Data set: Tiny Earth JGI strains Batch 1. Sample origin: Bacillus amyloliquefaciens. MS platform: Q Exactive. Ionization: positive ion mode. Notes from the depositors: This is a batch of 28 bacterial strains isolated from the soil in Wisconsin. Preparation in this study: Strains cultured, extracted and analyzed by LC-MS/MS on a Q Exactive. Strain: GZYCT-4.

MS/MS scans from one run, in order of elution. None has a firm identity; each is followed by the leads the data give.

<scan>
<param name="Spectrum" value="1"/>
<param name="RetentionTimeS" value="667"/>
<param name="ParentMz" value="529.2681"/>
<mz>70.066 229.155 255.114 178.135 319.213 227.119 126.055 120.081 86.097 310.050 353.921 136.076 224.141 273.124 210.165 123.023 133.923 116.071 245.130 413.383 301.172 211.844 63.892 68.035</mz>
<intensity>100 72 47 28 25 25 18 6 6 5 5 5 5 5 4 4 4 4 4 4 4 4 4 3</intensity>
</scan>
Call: Tentative composition C27H37N4O7+. This ion alone may not settle the call.
Peak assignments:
  70.066 = C4H8N+
  86.097 = C5H12N+
  116.071 = C5H10NO2+
  120.081 = C8H10N+
  126.055 = C6H8NO2+
  136.076 = C8H10NO+
  178.135 = C10H16N3+
  224.141 = C11H18N3O2+
  227.119 = C14H15N2O+
  229.155 = C11H21N2O3+
  245.130 = C14H17N2O2+
  255.114 = C15H15N2O2+
  273.124 = C15H17N2O3+

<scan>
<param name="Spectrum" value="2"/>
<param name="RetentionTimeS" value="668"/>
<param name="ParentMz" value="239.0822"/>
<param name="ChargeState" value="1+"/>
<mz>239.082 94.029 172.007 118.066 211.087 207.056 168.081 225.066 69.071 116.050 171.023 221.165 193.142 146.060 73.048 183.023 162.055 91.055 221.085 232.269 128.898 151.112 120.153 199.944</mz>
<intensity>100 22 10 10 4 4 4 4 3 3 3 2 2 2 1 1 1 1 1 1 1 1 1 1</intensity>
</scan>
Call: Ion C14H11N2O2+, likely [M+H]+ of C14H10N2O2; structure open.
Peak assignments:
  91.055 = C7H7+
  94.029 = C5H4NO+
  116.050 = C8H6N+
  118.066 = C8H8N+
  146.060 = C9H8NO+ loss of C5H3NO
  162.055 = C9H8NO2+ loss of C5H3N
  168.081 = C12H10N+ loss of C2HNO2
  207.056 = C13H7N2O+ loss of CH4O
  211.087 = C13H11N2O+ loss of CO
  225.066 = C13H9N2O2+ loss of CH2
  239.082 = precursor
Chance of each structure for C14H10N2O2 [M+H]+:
  0.13 5-anilino-1H-indole-4,7-dione, O=C1C(Nc2ccccc2)=CC(=O)c2[nH]ccc21
  0.03 2-(2-methylphenyl)pyrano[3,4-d]pyrimidin-8-one, Cc1ccccc1-c1ncc2ccoc(=O)c2n1
  0.03 quinolin-6-yl 1H-pyrrole-2-carboxylate, O=C(Oc1ccc2ncccc2c1)c1ccc[nH]1
  0.81 something else

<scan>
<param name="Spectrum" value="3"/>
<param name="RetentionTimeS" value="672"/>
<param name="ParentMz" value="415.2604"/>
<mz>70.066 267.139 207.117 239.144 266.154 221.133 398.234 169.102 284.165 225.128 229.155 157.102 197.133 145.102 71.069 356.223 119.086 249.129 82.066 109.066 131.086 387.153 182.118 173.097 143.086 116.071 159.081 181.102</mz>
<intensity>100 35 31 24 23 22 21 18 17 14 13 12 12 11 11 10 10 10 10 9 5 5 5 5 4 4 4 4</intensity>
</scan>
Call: Precursor loses NH3 to 398.234. By mass alone: 169.102 C13H13+, 157.102 C12H13+, 145.102 C11H13+, 131.086 C10H11+, 119.086 C9H11+, 109.066 C7H9O+, 82.066 C5H8N+.

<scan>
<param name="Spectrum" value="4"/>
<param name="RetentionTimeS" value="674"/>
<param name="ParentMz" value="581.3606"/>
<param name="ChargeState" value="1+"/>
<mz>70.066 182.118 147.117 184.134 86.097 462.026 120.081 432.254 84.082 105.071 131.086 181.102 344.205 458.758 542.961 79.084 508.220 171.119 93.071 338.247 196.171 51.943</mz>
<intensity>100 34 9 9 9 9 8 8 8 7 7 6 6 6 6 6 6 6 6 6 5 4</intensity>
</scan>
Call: By mass alone: 131.086 C10H11+, 120.081 C8H10N+, 86.097 C5H12N+, 84.082 C5H10N+.

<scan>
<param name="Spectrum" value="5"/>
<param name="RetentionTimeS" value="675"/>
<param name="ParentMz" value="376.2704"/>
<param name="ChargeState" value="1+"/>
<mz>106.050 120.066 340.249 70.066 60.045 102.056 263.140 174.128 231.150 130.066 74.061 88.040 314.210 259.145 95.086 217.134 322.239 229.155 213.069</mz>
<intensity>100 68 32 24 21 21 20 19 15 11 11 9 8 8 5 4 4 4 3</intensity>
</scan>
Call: Precursor loses 2 H2O to 340.249. Formula candidates: C19H38NO6+, score 0.59. If C19H38NO6+: fragments: 340.249 C19H34NO4+, 174.128 C12H16N+, 95.086 C7H11+. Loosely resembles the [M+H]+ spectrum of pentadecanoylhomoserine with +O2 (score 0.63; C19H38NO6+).

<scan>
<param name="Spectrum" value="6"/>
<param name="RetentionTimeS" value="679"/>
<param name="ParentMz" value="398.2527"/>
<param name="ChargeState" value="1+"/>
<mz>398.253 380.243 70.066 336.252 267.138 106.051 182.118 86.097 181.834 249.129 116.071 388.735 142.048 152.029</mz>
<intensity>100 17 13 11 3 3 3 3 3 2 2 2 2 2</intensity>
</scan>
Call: Precursor loses H2O to 380.243. By mass alone: 116.071 C5H10NO2+, 106.051 C3H8NO3+, 86.097 C5H12N+. Often a marker: 86.097 (leucine or isoleucine immonium); isomers are possible.

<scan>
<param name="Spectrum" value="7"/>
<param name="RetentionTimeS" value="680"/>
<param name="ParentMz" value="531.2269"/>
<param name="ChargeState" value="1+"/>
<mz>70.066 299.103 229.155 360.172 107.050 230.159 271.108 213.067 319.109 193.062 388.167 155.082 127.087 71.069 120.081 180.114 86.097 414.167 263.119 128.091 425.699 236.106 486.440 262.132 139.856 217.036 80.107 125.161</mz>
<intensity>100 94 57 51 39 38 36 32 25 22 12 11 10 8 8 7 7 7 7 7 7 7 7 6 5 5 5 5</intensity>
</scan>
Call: By mass alone: 155.082 C7H11N2O2+, 127.087 C6H11N2O+, 120.081 C8H10N+, 107.050 C7H7O+, 86.097 C5H12N+.

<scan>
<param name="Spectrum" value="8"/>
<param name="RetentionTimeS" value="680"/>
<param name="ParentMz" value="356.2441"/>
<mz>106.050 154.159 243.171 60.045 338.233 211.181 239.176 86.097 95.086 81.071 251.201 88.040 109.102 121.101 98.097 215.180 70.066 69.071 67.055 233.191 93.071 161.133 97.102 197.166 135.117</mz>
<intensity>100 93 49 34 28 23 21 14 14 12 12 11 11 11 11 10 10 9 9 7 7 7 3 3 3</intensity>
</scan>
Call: Ion C19H34NO5+, likely [M+H]+ of C19H33NO5; structure open.
Peak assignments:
  60.045 = C2H6NO+
  67.055 = C5H7+
  69.071 = C5H9+
  70.066 = C4H8N+
  81.071 = C6H9+
  86.097 = C5H12N+
  88.040 = C3H6NO2+
  93.071 = C7H9+
  95.086 = C7H11+
  98.097 = C6H12N+
  106.050 = C3H8NO3+
  109.102 = C8H13+
  121.101 = C9H13+
  154.159 = C10H20N+
  161.133 = C12H17+
  215.180 = C16H23+
  233.191 = C16H25O+
  251.201 = C16H27O2+
  338.233 = C19H32NO4+ loss of H2O
